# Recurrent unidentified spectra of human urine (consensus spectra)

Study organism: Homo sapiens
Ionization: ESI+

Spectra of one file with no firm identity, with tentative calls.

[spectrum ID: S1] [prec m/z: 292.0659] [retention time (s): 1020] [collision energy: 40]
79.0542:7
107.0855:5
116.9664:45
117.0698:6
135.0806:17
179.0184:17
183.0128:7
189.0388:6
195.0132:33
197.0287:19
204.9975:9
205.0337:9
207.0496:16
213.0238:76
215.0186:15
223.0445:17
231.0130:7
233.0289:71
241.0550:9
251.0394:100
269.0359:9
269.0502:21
Fragments with one fitting formula: 135.0806 C9H11O+, 79.0542 C6H7+. No formula scored well. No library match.

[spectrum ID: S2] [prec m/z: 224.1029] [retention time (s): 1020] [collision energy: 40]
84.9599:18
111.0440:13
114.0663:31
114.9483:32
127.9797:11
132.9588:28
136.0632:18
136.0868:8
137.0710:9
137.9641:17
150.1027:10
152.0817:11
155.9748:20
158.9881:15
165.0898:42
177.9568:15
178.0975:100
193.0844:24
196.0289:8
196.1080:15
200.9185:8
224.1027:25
Neutral losses: CO to 196.1080, CH2O2 to 178.0975. Ion formula probably C10H14N3O3+. (p = 0.84)

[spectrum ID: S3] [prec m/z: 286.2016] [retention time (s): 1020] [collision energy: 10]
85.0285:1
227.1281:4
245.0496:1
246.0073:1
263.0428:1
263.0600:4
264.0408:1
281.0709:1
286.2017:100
Neutral losses: C3H9N to 227.1281. Assigned ions: 227.1281 C12H19O4+, 85.0285 C4H5O2+. Ion formula probably C15H28NO4+.

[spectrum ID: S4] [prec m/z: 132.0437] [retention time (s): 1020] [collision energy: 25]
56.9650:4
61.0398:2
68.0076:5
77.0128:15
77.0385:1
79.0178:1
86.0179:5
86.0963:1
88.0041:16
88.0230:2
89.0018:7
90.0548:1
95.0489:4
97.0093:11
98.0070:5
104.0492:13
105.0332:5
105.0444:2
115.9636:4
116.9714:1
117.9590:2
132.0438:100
Neutral losses: HCN to 105.0332, CO to 104.0492. Fragments with one fitting formula: 105.0332 C7H5O+, 104.0492 C7H6N+, 95.0489 C6H7O+, 77.0385 C6H5+. Commonly read as 105.0332 (benzoyl), though other structures fit. No formula scored well. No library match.

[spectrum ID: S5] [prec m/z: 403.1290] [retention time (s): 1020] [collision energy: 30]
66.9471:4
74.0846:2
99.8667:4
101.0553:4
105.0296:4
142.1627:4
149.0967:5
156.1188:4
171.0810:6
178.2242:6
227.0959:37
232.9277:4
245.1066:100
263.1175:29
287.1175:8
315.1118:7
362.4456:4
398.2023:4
Neutral losses: C6H8O6 to 227.0959. Ranked ion formulas (unconfirmed): C15H23N4O7S+ (score 0.15, explains 63%). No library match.

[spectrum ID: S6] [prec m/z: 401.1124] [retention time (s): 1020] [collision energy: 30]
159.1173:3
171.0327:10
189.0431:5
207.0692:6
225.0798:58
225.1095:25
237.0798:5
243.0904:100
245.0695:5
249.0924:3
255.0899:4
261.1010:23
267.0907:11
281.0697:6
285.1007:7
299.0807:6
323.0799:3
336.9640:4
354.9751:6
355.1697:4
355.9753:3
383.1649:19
Probably not a sample metabolite as such: calcium adduct ion, CaC16H25O9+. This scan alone may not settle the call. (p = 0.73)

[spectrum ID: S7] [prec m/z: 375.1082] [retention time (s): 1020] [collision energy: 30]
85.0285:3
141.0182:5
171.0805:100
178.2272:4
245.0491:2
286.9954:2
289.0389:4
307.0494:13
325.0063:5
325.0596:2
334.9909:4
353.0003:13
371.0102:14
Ion formula probably C19H19O8+. This scan alone may not settle the call. (p = 0.76)

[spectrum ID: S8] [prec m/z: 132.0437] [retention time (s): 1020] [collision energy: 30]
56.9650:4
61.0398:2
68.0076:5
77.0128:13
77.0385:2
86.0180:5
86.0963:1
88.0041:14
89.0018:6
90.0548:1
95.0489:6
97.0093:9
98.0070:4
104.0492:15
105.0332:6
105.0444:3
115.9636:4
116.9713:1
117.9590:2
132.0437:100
Neutral losses: HCN to 105.0332, CO to 104.0492. Fragments with one fitting formula: 105.0332 C7H5O+, 104.0492 C7H6N+, 95.0489 C6H7O+, 77.0385 C6H5+. Commonly read as 105.0332 (benzoyl), though other structures fit. No formula scored well. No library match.

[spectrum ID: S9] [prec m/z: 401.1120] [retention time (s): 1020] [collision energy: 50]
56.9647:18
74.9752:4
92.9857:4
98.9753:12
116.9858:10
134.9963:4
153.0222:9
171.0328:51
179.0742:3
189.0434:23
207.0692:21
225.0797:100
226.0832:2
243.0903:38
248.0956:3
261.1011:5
Probably not a sample metabolite as such: calcium adduct ion, CaC16H25O9+. (p = 0.74)

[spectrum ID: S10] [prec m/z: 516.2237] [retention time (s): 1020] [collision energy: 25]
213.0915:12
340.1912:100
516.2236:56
Neutral losses: C6H8O6 to 340.1912. Fragment formulas: 340.1912 C21H26NO3+, 213.0915 C14H13O2+. Ion formula probably C27H34NO9+. (p = 0.83)

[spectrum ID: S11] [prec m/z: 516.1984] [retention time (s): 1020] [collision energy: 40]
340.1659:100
Neutral losses: C6H8O6 to 340.1659. Ion formula probably C25H30N3O9+. (p = 0.72)

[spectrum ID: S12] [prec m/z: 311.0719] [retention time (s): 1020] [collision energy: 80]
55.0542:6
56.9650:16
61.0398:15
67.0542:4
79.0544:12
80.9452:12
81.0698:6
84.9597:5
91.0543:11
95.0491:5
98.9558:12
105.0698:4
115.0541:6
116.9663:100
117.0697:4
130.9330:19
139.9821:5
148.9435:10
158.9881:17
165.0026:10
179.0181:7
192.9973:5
Fragments with one fitting formula: 115.0541 C9H7+, 91.0543 C7H7+, 81.0698 C6H9+, 79.0544 C6H7+, 55.0542 C4H7+. No formula scored well. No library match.

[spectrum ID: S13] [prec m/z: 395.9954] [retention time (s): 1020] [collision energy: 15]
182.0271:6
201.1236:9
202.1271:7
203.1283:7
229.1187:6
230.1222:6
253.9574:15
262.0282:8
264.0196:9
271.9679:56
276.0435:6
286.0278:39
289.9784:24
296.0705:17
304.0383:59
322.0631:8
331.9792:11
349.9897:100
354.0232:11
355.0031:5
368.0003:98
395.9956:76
Neutral losses: CO to 368.0003, CH2O2 to 349.9897, CH2O2 + H2O to 331.9792. Ranked ion formulas (unconfirmed): C14H10N3O7S2+ (score 0.24, explains 73%). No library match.

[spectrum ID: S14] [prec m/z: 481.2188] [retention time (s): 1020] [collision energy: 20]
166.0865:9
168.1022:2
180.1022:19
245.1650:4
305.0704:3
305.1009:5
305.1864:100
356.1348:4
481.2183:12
Neutral losses: C6H8O6 to 305.1864. Fragments with one fitting formula: 166.0865 C9H12NO2+. No formula scored well. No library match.

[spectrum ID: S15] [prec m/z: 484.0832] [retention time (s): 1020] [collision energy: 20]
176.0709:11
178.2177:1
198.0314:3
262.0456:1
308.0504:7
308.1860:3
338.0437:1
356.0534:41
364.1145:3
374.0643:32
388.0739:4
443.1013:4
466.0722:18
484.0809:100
Neutral losses: H2O to 466.0722, C6H8O6 to 308.0504. [M+H]+ of C21H22ClNO8S; a weak lead is O=C(O)C1OC(OC(=O)C(c2ccccc2Cl)N2CCc3sccc3C2)C(O)C(O)C1O or something close to it. This scan alone may not settle the call. (p = 0.68).
Possible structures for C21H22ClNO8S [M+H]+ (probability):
- 0.68 O=C(O)C1OC(OC(=O)C(c2ccccc2Cl)N2CCc3sccc3C2)C(O)C(O)C1O
- 0.32 other
